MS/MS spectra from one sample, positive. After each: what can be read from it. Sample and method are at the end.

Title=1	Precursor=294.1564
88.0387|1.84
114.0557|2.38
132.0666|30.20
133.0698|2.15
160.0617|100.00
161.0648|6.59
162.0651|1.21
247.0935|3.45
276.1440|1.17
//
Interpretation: Ion C12H24NO7+, likely [M+H]+ of C12H23NO7; structure open. Class: Carboxylic acids and derivatives. Estimated probability 0.77. tR 0.4 min.
Fragment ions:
  132.0666 = C5H10NO3+
  160.0617 = C6H10NO4+

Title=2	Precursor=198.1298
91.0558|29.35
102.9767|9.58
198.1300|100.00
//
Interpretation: Ion formula probably C14H16N+. A better scan would help confirm this. Estimated probability 0.82. tR 2.7 min.
Fragment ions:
  91.0558 = C7H7+
  198.1300 = C14H16N+ (precursor)

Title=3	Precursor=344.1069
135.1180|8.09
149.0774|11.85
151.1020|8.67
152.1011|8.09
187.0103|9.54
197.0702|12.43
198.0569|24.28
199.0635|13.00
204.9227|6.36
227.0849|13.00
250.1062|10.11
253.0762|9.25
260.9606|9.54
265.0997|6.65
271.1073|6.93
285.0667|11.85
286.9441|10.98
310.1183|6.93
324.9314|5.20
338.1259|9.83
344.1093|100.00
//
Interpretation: Neutral losses: H2S to 310.1183. By mass alone: 135.1180 C10H15+. No formula scored well. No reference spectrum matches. tR 2.8 min.

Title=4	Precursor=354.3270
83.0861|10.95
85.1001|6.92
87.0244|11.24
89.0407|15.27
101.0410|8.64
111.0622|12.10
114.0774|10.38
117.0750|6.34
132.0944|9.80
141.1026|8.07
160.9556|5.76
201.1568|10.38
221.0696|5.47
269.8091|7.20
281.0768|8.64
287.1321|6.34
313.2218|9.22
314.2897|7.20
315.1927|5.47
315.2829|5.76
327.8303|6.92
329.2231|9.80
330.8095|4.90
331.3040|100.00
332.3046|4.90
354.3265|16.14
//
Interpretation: By mass alone: 85.1001 C6H13+, 83.0861 C6H11+. No formula scored well. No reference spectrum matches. tR 4.6 min.

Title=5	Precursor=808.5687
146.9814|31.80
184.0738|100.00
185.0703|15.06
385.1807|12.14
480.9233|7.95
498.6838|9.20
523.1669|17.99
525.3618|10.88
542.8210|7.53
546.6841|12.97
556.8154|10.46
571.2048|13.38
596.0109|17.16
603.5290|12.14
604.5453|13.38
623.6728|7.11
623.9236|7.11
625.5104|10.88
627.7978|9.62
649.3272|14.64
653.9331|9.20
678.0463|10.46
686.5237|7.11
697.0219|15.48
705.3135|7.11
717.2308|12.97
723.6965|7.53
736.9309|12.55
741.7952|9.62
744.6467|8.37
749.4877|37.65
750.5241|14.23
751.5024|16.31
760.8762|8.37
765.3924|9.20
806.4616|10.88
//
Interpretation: Ion formula probably C42H83NO11P+. Estimated probability 0.57. tR 4.9 min.
Fragment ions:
  750.5241 = C39H77NO10P+
Ranked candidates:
  CCCCCCCCCCCCCCCC(=O)OCC(COP(=O)([O-])OCC[N+](C)(C)C)OC(=O)CCCCCCCC1OOC(CCCCCCCC)O1 as [M+H]+ 0.39
  CCCCCCCCCCCCCCCC(=O)OCC(COP(=O)(O)OCC[N+](C)(C)C)OC(=O)CCCCCCCC1OOOC1CCCCCCCC as [M]+ 0.04
  other 0.57

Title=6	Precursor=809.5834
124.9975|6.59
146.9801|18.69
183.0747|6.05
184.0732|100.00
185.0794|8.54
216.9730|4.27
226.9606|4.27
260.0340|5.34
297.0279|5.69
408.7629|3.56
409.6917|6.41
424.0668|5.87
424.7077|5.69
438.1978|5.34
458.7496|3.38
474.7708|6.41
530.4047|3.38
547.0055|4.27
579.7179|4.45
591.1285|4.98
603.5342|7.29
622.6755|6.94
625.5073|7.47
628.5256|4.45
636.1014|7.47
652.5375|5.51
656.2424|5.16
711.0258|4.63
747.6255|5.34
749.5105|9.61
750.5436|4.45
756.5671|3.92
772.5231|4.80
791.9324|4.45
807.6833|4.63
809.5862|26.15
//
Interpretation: Ion formula probably C45H82N2O8P+. Estimated probability 0.64. tR 5.0 min.
Fragment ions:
  124.9975 = C4HN2O3+
  183.0747 = C8H11N2O3+
  184.0732 = C5H15NO4P+
  749.5105 = C43H74O8P+
  750.5436 = C43H77NO7P+
  809.5862 = C45H82N2O8P+ (precursor)

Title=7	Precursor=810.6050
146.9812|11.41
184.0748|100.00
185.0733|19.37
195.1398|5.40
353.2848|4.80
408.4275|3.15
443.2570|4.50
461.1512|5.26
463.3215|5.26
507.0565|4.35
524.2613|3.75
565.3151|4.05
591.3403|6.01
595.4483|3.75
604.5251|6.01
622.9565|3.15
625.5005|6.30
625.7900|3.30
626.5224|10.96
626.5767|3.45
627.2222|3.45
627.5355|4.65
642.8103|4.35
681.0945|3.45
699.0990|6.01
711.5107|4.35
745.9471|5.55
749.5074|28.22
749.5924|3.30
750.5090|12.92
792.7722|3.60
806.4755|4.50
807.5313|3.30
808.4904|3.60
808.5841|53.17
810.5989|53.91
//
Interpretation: Ion C46H85NO8P+, likely [M+H]+ of C46H84NO8P; structure open. Class: Glycerophospholipids. Estimated probability 0.87. tR 5.2 min.
Fragment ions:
  195.1398 = C12H19O2+
  627.5355 = C41H71O4+
  711.5107 = C44H72O5P+
  810.5989 = C46H85NO8P+ (precursor)

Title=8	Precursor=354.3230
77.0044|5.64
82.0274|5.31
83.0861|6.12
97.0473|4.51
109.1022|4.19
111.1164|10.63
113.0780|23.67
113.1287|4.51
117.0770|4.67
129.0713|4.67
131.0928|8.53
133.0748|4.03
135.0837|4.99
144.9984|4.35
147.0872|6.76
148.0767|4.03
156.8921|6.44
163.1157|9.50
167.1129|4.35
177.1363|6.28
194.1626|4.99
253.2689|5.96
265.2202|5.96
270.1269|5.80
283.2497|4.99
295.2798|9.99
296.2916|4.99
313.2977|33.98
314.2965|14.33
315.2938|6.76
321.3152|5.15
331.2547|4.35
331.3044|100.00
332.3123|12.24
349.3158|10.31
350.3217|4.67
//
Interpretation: By mass alone: 111.1164 C8H15+, 83.0861 C6H11+. No formula scored well. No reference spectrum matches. tR 5.2 min.

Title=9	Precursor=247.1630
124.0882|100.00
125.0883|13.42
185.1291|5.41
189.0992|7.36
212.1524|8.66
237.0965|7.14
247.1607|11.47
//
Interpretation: Ranked ion formulas (unconfirmed): C11H23N2O4+ (74% of fragment height). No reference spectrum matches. tR 5.2 min.

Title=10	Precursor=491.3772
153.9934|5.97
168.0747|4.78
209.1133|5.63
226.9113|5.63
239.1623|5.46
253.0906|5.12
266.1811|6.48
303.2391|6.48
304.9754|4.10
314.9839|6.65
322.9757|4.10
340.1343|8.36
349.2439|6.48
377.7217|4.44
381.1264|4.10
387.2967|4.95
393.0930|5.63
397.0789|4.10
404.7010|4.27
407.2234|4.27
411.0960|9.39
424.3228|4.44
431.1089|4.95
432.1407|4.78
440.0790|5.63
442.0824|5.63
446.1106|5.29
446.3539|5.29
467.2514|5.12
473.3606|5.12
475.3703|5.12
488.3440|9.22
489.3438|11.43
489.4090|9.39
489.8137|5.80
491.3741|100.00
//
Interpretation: Ion formula probably C30H51O5+. A better scan would help confirm this. tR 5.4 min.

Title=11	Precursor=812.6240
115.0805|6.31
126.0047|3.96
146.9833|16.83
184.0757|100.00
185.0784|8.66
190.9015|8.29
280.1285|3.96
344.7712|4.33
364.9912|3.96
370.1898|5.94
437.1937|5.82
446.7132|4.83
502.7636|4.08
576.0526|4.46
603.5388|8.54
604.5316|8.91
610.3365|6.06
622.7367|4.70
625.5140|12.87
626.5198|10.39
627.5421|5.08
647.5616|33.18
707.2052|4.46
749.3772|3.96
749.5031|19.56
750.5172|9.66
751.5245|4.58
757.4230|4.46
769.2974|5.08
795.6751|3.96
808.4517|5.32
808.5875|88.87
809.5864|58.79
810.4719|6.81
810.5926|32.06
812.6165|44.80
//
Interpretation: Lipid PC 38:3 (C46H86NO8P, [M+H]+); chains and positions are not fixed. tR 5.8 min.

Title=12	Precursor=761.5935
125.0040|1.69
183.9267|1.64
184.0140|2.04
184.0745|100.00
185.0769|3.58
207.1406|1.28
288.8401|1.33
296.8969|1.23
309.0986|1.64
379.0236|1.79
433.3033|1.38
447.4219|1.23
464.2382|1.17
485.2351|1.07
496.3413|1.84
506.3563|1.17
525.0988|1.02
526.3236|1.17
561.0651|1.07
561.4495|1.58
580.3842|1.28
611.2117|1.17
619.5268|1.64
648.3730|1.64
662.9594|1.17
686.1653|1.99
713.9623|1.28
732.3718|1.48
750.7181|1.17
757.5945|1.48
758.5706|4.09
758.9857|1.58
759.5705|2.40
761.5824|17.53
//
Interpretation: A weak lead: PC 34:1, C42H82NO8P, [M+H]+. The selected precursor is its M+1 isotope peak. Estimated probability 0.61. tR 5.8 min.

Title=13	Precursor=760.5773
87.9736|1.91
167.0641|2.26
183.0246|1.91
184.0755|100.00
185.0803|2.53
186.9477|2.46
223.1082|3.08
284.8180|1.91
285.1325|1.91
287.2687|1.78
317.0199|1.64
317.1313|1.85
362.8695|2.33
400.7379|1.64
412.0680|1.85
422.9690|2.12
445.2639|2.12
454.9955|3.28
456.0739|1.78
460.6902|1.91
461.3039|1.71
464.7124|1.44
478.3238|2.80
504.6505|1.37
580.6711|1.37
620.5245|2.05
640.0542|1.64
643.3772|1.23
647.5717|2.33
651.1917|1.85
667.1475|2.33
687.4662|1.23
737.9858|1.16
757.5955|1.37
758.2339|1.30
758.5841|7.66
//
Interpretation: Ion C42H83NO8P+, likely [M+H]+ of C42H82NO8P; structure open. Class: Glycerophospholipids. A better scan would help confirm this. Estimated probability 0.88. tR 5.9 min.

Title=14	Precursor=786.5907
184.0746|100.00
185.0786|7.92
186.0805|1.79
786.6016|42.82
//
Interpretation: Ion formula probably C44H85NO8P+. Class: Glycerophospholipids. Estimated probability 0.86. tR 5.9 min.

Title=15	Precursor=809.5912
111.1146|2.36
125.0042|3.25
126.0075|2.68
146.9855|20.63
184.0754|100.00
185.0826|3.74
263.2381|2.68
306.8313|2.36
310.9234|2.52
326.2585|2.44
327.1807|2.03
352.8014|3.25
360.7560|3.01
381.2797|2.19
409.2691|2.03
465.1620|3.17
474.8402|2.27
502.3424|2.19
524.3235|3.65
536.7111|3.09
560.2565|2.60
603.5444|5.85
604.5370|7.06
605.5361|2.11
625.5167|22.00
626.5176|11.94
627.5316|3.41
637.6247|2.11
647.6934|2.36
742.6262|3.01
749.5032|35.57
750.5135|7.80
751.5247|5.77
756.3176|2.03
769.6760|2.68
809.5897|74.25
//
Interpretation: Ion formula probably C44H84NNaO8P+. The selected precursor is its M+1 isotope peak. Estimated probability 0.65. tR 6.0 min.

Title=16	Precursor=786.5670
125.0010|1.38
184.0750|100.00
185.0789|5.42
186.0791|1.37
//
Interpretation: Ion formula probably C43H81NO9P+. tR 6.0 min.

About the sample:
Source: Homo sapiens
MS platform: maXis
Study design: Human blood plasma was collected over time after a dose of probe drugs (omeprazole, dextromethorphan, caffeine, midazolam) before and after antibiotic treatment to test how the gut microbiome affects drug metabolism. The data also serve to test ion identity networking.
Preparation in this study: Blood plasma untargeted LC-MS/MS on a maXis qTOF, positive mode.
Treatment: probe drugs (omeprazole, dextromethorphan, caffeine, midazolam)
Time: 240 min after dosing
Material: blood plasma
Method: LC-MS/MS positive mode maXis
Clinical group: after antibiotics
Project: INN - Drug Metabolism Blood
